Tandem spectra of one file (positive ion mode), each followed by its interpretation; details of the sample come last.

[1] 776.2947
STRONG (over 40%):
345.133 363.144
MEDIUM (10 to 40%):
317.138 346.137
WEAK (up to 10%):
299.128 [C18H19O4+] 327.123 364.147 379.121 397.132 [C19H25O7S+]
Call: C38H50NO14S+; most likely C38H46O14S as [M+NH4]+. No structure assigned. RT 6.6 min.

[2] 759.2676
STRONG (over 40%):
317.138 345.133
MEDIUM (10 to 40%):
299.128 [C18H19O4+] 346.137 363.144
WEAK (up to 10%):
257.117 [C16H17O3+] 271.133 [C17H19O3+] 275.128 281.117 289.143 [C17H21O4+] 318.142 327.123 [C19H19O5+] 364.147 397.132
Call: Ion formula probably C38H47O14S+. RT 6.6 min.

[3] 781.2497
STRONG (over 40%):
781.250 [C38H46NaO14S+ (precursor)]
MEDIUM (10 to 40%):
367.115 385.126 419.113 763.239 [C38H44NaO13S+]
WEAK (up to 10%):
111.081 [C7H11O+] 113.060 [C6H9O2+] 123.041 [C5H8NaO2+] 123.080 [C8H11O+] 169.086 [C9H13O3+] 208.079 232.268 236.073 250.070 270.305 313.251 [C20H34NaO+] 317.139 345.133 346.137 347.139 [C24H20NaO+] 363.145 364.148 386.129 404.292 418.075 420.113 496.355 553.199 764.241
Call: C38H46NaO14S+; most likely C38H46O14S as [M+Na]+. No structure assigned. This ion alone may not settle the call. RT 6.7 min.

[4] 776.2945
STRONG (over 40%):
345.133
MEDIUM (10 to 40%):
299.128 [C18H19O4+] 317.138 346.137 363.144 379.121 [C19H23O6S+] 677.241 [C37H41O10S+] 705.236 [C38H41O11S+] 723.247 [C38H43O12S+]
WEAK (up to 10%):
123.080 [C8H11O+] 135.080 163.075 [C10H11O2+] 227.143 243.138 255.138 [C17H19O2+] 273.148 [C17H21O3+] 283.132 301.144 [C18H21O4+] 309.112 [C19H17O4+] 327.122 [C19H19O5+] 361.109 [C19H21O5S+] 364.146 678.242 687.224 724.248
Call: C38H50NO14S+; most likely C38H46O14S as [M+NH4]+. No structure assigned. RT 6.8 min.

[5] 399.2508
STRONG (over 40%):
199.073 [C6H16O5P+]
MEDIUM (10 to 40%):
101.096 [C6H13O+ (piece *CCOCCCC)] 143.010 [C2H8O5P+] 296.295 299.162 [C12H28O6P+ (piece *OP(=O)(OCCOCCCC)OCCOCCCC)]
WEAK (up to 10%):
101.060 109.101 [C8H13+] 111.080 [C7H11O+] 113.060 [C6H9O2+] 115.075 121.101 123.041 123.080 [C8H11O+] 123.117 [C9H15+] 125.000 142.123 181.083 200.076 209.078
Call: Likely Tri(butoxyethyl)phosphate, CCCCOCCOP(=O)(OCCOCCCC)OCCOCCCC (C18H39O7P, [M+H]+). Class: Organic phosphoric acids and derivatives. RT 7.6 min.
Candidates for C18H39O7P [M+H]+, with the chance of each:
  Tri(butoxyethyl)phosphate, CCCCOCCOP(=O)(OCCOCCCC)OCCOCCCC 0.89
  something else 0.11

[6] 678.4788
STRONG (over 40%):
133.086 [C6H13O3+] 537.487 [C34H65O4+]
MEDIUM (10 to 40%):
177.112 [C8H17O4+] 247.206 [C17H27O+] 291.232 [C19H31O2+] 538.491
WEAK (up to 10%):
109.101 [C8H13+] 111.117 [C8H15+] 121.065 [C8H9O+] 123.117 [C9H15+] 131.070 [C6H11O3+] 147.080 [C10H11O+] 149.096 163.112 165.091 [C10H13O2+] 175.096 191.106 193.122 209.117 273.221 292.235 335.258
Call: Tentatively CCCCCCCCCc1ccc(OCCOCCOCCOCCOCCOCCOCCOCCOCCOCCO)cc1 or a related isomer (C35H64O11, [M+NH4]+). Class: Phenol ethers. RT 7.7 min.
Candidates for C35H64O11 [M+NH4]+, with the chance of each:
  CCCCCCCCCc1ccc(OCCOCCOCCOCCOCCOCCOCCOCCOCCOCCO)cc1 0.20
  CCCCCC(C)(CC)c1ccc(OCCOCCOCCOCCOCCOCCOCCOCCOCCOCCO)cc1 0.03
  something else 0.77

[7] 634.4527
STRONG (over 40%):
133.086 [C6H13O3+] 291.232 [C19H31O2+]
MEDIUM (10 to 40%):
121.065 [C8H9O+] 131.070 [C6H11O3+] 147.080 [C10H11O+] 165.091 [C10H13O2+] 177.112 [C8H17O4+] 209.117 [C12H17O3+] 247.205 [C17H27O+]
WEAK (up to 10%):
101.060 109.065 111.080 [C7H11O+] 113.060 [C6H9O2+] 123.042 123.080 [C8H11O+] 134.089 135.080 [C9H11O+] 139.075 149.096 [C10H13O+] 163.112 167.107 [C10H15O2+] 179.107 191.107 [C12H15O2+] 193.122 [C12H17O2+] 211.133 [C12H19O3+] 235.133 [C14H19O3+] 253.142 273.221 [C19H29O+] 289.252 292.235 335.257 [C21H35O3+]
Call: Tentatively Nonoxynol-9, CCCCCCCCCc1ccc(OCCOCCOCCOCCOCCOCCOCCOCCOCCO)cc1 (C33H60O10, [M+NH4]+). Class: Phenol ethers. RT 7.7 min.
Candidates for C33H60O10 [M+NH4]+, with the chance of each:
  Nonoxynol-9, CCCCCCCCCc1ccc(OCCOCCOCCOCCOCCOCCOCCOCCOCCO)cc1 0.64
  CCC(C)CC(C)(CC)c1ccc(OCCOCCOCCOCCOCCOCCOCCOCCOCCO)cc1 0.06
  CCC(C)CCC(CC)c1ccc(OCCOCCOCCOCCOCCOCCOCCOCCOCCO)cc1 0.05
  CCCCCCC(C)(C)c1ccc(OCCOCCOCCOCCOCCOCCOCCOCCOCCO)cc1 0.04
  something else 0.21

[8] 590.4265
STRONG (over 40%):
133.086 291.232 [C19H31O2+]
MEDIUM (10 to 40%):
121.065 [C8H9O+] 147.080 [C10H11O+] 165.091 [C10H13O2+] 177.112 209.117 [C12H17O3+] 247.206 [C17H27O+]
WEAK (up to 10%):
109.101 115.075 121.101 123.042 123.080 [C8H11O+] 130.086 131.070 [C6H11O3+] 134.089 135.080 137.057 149.096 [C10H13O+] 163.112 [C11H15O+] 167.107 175.097 [C8H15O4+] 191.106 [C12H15O2+] 193.122 211.133 [C12H19O3+] 235.133 248.209 255.159 [C14H23O4+] 273.221 [C19H29O+] 292.235 335.259 447.258 [C22H39O9+] 573.399 [C31H57O9+]
Call: Tentatively CCCCCCCCCc1ccc(OCCOCCOCCOCCOCCOCCOCCOCCO)cc1 or a related isomer (C31H56O9, [M+NH4]+). RT 7.7 min.
Candidates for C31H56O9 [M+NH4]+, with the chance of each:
  CCCCCCCCCc1ccc(OCCOCCOCCOCCOCCOCCOCCOCCO)cc1 0.32
  CCCCCCC(C)(C)c1ccc(OCCOCCOCCOCCOCCOCCOCCOCCO)cc1 0.06
  CCC(C)CCC(CC)c1ccc(OCCOCCOCCOCCOCCOCCOCCOCCO)cc1 0.04
  CCCCC(CCCC)c1ccc(OCCOCCOCCOCCOCCOCCOCCOCCO)cc1 0.04
  CCCCCC(C)(CC)c1ccc(OCCOCCOCCOCCOCCOCCOCCOCCO)cc1 0.03
  something else 0.51

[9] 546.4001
STRONG (over 40%):
133.086 165.091 [C10H13O2+] 291.232 [C19H31O2+]
MEDIUM (10 to 40%):
121.065 [C8H9O+] 123.080 [C8H11O+] 177.112 209.117 [C12H17O3+] 247.205 [C17H27O+] 403.233 [C20H35O8+] 528.477
WEAK (up to 10%):
109.101 [C8H13+] 111.044 111.080 113.060 123.041 130.086 131.070 [C6H11O3+] 135.080 137.096 147.080 [C10H11O+] 149.096 [C10H13O+] 163.112 167.106 [C10H15O2+] 191.107 [C12H15O2+] 211.133 [C12H19O3+] 221.138 235.133 248.208 292.235 315.180 [C16H27O6+] 335.258 359.206 [C18H31O7+] 529.374 [C29H53O8+] 529.481
Call: Tentatively CCCCCCCCCc1ccc(OCCOCCOCCOCCOCCOCCOCCO)cc1 or a related isomer (C29H52O8, [M+NH4]+). RT 7.8 min.
Candidates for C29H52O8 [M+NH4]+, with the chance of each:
  CCCCCCCCCc1ccc(OCCOCCOCCOCCOCCOCCOCCO)cc1 0.21
  CCCCCCC(C)(C)c1ccc(OCCOCCOCCOCCOCCOCCOCCO)cc1 0.17
  something else 0.62

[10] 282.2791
STRONG (over 40%):
247.242 [C18H31+] 265.252 [C18H33O+] 282.279 [C18H36NO+ (precursor)]
MEDIUM (10 to 40%):
100.076 [C5H10NO+] 107.086 [C8H11+] 109.101 [C8H13+] 111.080 [C7H11O+] 111.117 [C8H15+] 114.091 [C6H12NO+] 121.101 [C9H13+] 123.080 [C8H11O+] 123.117 [C9H15+] 125.096 [C8H13O+] 128.107 [C7H14NO+] 135.117 [C10H15+] 139.112 [C9H15O+] 149.132 [C11H17+] 163.148 177.164 191.179
WEAK (up to 10%):
113.060 125.132 [C9H17+] 137.132 [C10H17+] 142.123 [C8H16NO+] 151.148 [C11H19+] 153.127 [C10H17O+] 156.138 [C9H18NO+] 165.164 [C12H21+] 167.143 [C11H19O+] 170.154 [C10H20NO+] 184.170 [C11H22NO+] 195.174 [C13H23O+] 205.195 [C15H25+] 212.201 [C13H26NO+] 225.113 248.245
Call: Tentatively the lipid FA 18:1 amide (C18H35NO, [M+H]+). RT 8.2 min.

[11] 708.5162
STRONG (over 40%):
567.498 [C35H67O5+]
MEDIUM (10 to 40%):
495.266 551.329 568.501 607.392
WEAK (up to 10%):
109.101 [C8H13+] 123.042 123.080 [C8H11O+] 123.117 [C9H15+] 327.289 [C20H39O3+] 552.331 566.522 608.394 663.455
Call: Ion formula C37H75NO9P+; adduct and structure open. Class: Glycerophospholipids. This scan alone may not settle the call. RT 8.3 min.

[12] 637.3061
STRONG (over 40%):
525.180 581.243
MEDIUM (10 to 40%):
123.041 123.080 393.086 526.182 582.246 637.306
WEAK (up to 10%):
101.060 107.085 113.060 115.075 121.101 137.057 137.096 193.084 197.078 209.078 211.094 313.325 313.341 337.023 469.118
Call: Mass differences fit C4H8 to 581.243. Small ions: 123.080 C8H11O+. RT 8.4 min.

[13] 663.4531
STRONG (over 40%):
495.266 [C30H40O4P+] 551.328 [C34H48O4P+]
MEDIUM (10 to 40%):
439.203 [C26H32O4P+] 496.269 523.472 552.332 607.391 [C38H56O4P+]
WEAK (up to 10%):
123.042 608.393 663.459 [C42H64O4P+ (precursor)]
Call: Likely Tris(2,4-di-tert-butylphenyl)phosphate, CC(C)(C)c1ccc(OP(=O)(Oc2ccc(C(C)(C)C)cc2C(C)(C)C)Oc2ccc(C(C)(C)C)cc2C(C)(C)C)c(C(C)(C)C)c1 (C42H63O4P, [M+H]+). Class: Organic phosphoric acids and derivatives. RT 8.4 min.
Candidates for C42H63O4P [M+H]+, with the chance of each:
  Tris(2,4-di-tert-butylphenyl)phosphate, CC(C)(C)c1ccc(OP(=O)(Oc2ccc(C(C)(C)C)cc2C(C)(C)C)Oc2ccc(C(C)(C)C)cc2C(C)(C)C)c(C(C)(C)C)c1 0.81
  something else 0.19

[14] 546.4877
STRONG (over 40%):
546.488 [C35H64NO3+ (precursor)]
MEDIUM (10 to 40%):
528.477 [C35H62NO2+]
WEAK (up to 10%):
109.065 [C7H9O+] 109.101 [C8H13+] 111.080 [C7H11O+] 113.059 [C6H9O2+] 115.075 [C6H11O2+] 123.042 123.080 [C8H11O+] 125.060 [C7H9O2+] 127.112 [C8H15O+] 133.086 133.100 [C10H13+] 137.057 137.096 [C9H13O+] 137.132 [C10H17+] 141.091 [C8H13O2+] 151.112 [C10H15O+] 177.127 [C12H17O+] 177.163 [C13H21+] 181.083 192.845 193.084 195.099 197.078 209.078 275.747 283.116 320.901 341.157 476.671 487.375 487.410 516.549 529.479
Call: Ion formula probably C35H64NO3+. RT 8.4 min.

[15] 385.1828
STRONG (over 40%):
123.042 [C5H8NaO2+] 255.120 [C11H20NaO5+]
MEDIUM (10 to 40%):
137.057 [C6H10NaO2+] 181.083 [C8H14NaO3+] 183.062 [C7H12NaO4+] 197.079 [C8H14NaO4+] 385.183 [C17H30NaO8+ (precursor)]
WEAK (up to 10%):
121.062 [C6H10NaO+] 125.021 [C4H6NaO3+] 138.065 165.052 [C7H10NaO3+] 179.068 [C8H12NaO3+] 179.104 [C9H16NaO2+] 181.090 193.084 195.099 [C9H16NaO3+] 225.073 [C9H14NaO5+] 237.110 [C11H18NaO4+] 253.105 [C11H18NaO5+] 253.140 254.108 256.124 311.146 [C14H24NaO6+] 345.167 345.203
Call: Ion formula probably C17H30NaO8+. RT 9.9 min.

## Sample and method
Organism or sample type: Streptomyces sp.
Instrument: Q Exactive
Time: 14 days
Method: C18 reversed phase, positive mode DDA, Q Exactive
Medium: ISP-2 agar
Extract: methanol
Material: culture extract
Project: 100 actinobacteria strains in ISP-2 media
